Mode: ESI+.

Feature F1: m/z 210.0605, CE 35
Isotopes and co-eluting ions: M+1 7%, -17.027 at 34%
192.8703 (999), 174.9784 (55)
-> Ion formula probably C6H12NO7+. Another ion of the same compound would help confirm this. Some main peaks are unassigned, so the spectrum may be mixed. Elutes at 1264 s.

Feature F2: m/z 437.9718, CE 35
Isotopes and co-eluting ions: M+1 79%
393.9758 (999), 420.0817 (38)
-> Likely inorganic or metal-containing ion. Elutes at 1265 s.

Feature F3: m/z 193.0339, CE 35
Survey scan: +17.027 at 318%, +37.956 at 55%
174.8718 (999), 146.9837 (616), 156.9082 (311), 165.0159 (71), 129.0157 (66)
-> Likely inorganic or metal-containing ion. Elutes at 1268 s.

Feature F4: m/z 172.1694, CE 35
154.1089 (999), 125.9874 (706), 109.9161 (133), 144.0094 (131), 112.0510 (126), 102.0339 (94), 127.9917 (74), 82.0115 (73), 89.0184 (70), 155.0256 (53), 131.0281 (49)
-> Ion formula probably C10H22NO+. A better scan would help confirm this. Some main peaks are unassigned, so the spectrum may be mixed. Elutes at 1294 s.

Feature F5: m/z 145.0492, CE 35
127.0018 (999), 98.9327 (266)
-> Ion formula probably C6H9O4+. Some main peaks are unassigned, so the spectrum may be mixed. Elutes at 1299 s.

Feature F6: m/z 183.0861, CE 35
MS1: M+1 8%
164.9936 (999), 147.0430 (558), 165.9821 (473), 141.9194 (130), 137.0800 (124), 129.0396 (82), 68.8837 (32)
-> Ion formula probably C6H15O6+. Some main peaks are unassigned, so the spectrum may be mixed. Elutes at 1306 s.

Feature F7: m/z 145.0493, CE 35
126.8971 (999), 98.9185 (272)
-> Ion formula probably C6H9O4+. A better scan would help confirm this. Some main peaks are unassigned, so the spectrum may be mixed. Elutes at 1333 s.

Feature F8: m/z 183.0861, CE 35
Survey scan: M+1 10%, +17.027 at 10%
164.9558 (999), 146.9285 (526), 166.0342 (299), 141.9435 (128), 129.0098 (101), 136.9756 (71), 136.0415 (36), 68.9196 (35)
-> Ion formula probably C6H15O6+. Some main peaks are unassigned, so the spectrum may be mixed. Elutes at 1335 s.

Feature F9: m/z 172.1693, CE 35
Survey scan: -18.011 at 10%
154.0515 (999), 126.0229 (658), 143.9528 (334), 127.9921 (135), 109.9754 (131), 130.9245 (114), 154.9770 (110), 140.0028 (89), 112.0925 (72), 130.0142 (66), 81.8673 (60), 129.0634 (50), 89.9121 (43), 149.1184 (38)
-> Ion formula probably C10H22NO+. A better scan would help confirm this. Some main peaks are unassigned, so the spectrum may be mixed. Elutes at 1336 s.

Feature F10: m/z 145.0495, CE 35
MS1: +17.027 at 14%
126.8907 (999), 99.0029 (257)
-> Ion formula probably C6H9O4+. Some main peaks are unassigned, so the spectrum may be mixed. Elutes at 1338 s.

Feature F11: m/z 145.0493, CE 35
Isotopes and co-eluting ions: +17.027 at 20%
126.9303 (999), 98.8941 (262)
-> Ion formula probably C6H9O4+. A better scan would help confirm this. Some main peaks are unassigned, so the spectrum may be mixed. Elutes at 1346 s.

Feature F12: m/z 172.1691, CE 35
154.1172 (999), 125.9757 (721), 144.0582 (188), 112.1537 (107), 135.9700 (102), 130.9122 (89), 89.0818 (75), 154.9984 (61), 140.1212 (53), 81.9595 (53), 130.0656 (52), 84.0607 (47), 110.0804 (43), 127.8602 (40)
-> Ion formula probably C10H22NO+. A better scan would help confirm this. Some main peaks are unassigned, so the spectrum may be mixed. Elutes at 1358 s.

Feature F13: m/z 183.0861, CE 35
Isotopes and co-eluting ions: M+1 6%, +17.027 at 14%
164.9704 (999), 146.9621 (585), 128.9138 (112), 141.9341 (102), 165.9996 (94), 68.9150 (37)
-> Ion formula probably C6H15O6+. Some main peaks are unassigned, so the spectrum may be mixed. Elutes at 1362 s.

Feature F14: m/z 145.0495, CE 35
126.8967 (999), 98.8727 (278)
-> Ion formula probably C6H9O4+. Some main peaks are unassigned, so the spectrum may be mixed. Elutes at 1369 s.

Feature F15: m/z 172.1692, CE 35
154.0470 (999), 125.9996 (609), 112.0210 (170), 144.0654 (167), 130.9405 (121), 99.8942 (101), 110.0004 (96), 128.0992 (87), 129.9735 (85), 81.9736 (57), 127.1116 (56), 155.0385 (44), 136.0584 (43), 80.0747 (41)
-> Ion formula probably C10H22NO+. Some main peaks are unassigned, so the spectrum may be mixed. Elutes at 1397 s.

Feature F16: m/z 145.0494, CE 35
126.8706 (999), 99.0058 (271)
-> Ion formula probably C6H9O4+. Some main peaks are unassigned, so the spectrum may be mixed. Elutes at 1397 s.

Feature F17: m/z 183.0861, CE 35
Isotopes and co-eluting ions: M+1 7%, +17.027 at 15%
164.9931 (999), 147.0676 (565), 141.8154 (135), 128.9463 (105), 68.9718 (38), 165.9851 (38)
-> Ion formula probably C6H15O6+. Some main peaks are unassigned, so the spectrum may be mixed. Elutes at 1399 s.

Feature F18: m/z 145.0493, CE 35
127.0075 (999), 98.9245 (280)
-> Ion formula probably C6H9O4+. Some main peaks are unassigned, so the spectrum may be mixed. Elutes at 1419 s.

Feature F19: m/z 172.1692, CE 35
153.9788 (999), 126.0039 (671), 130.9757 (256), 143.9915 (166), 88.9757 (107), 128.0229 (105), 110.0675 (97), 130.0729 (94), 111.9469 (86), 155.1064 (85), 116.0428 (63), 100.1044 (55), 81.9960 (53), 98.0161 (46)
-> Ion formula probably C10H22NO+. Some main peaks are unassigned, so the spectrum may be mixed. Elutes at 1428 s.

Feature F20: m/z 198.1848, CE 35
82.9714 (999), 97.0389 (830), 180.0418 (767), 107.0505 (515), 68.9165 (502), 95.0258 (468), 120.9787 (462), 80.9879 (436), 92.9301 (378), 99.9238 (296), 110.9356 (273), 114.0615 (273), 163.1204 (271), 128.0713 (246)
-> Ion formula probably C12H24NO+. Some main peaks are unassigned, so the spectrum may be mixed. Elutes at 1443 s.

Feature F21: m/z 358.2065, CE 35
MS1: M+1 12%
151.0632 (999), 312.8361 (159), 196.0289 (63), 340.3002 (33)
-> Ranked ion formulas (unconfirmed): C14H32NO9+ (50% of fragment height). Elutes at 1540 s.

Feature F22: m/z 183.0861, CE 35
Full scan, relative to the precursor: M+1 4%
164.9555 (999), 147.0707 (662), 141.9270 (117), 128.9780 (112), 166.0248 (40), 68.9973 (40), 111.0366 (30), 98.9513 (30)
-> Ion formula probably C6H15O6+. A better scan would help confirm this. Some main peaks are unassigned, so the spectrum may be mixed. Elutes at 1540 s.

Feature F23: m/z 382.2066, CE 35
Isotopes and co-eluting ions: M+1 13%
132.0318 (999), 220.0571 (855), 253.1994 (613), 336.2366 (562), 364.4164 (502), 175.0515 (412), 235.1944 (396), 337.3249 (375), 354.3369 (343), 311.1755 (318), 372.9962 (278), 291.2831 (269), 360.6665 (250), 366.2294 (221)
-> Unknown. Elutes at 1558 s.

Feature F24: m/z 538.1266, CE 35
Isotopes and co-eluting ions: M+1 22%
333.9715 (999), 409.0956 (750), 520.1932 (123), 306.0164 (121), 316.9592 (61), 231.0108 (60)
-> No annotation. Elutes at 1558 s.

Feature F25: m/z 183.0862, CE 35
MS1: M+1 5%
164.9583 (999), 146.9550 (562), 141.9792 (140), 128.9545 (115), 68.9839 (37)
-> Ion formula probably C6H15O6+. A better scan would help confirm this. Some main peaks are unassigned, so the spectrum may be mixed. Elutes at 1573 s.

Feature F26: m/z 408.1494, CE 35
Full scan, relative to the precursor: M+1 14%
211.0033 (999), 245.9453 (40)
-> Ranked ion formulas (unconfirmed): C16H26NO11+ (63% of fragment height). Elutes at 1613 s.

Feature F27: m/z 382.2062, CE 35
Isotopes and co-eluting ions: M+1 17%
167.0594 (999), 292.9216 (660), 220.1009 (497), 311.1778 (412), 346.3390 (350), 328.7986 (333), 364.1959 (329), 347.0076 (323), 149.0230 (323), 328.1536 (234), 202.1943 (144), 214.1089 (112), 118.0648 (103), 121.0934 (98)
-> Precursor loses H2O to 364.1959. Elutes at 1620 s.

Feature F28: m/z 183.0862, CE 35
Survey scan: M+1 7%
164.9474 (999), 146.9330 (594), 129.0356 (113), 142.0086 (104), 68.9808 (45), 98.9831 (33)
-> Ion formula probably C6H15O6+. A better scan would help confirm this. Some main peaks are unassigned, so the spectrum may be mixed. Elutes at 1669 s.

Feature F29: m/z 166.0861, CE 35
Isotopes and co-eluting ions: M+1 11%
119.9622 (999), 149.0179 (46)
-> Ion formula probably C9H12NO2+. A better scan would help confirm this. Some main peaks are unassigned, so the spectrum may be mixed. Elutes at 1744 s.

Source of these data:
Listed for the study as a whole: Petroselinum crispum, blank sample
Mass spectrometer: LTQ-FT (Thermo Fisher Scientific)
Run details: organism: Petroselinum crispum; cultivar: Paramount; treatment: greenhouse grown, 34S labeled
Data set: LC-MS analysis of parsley
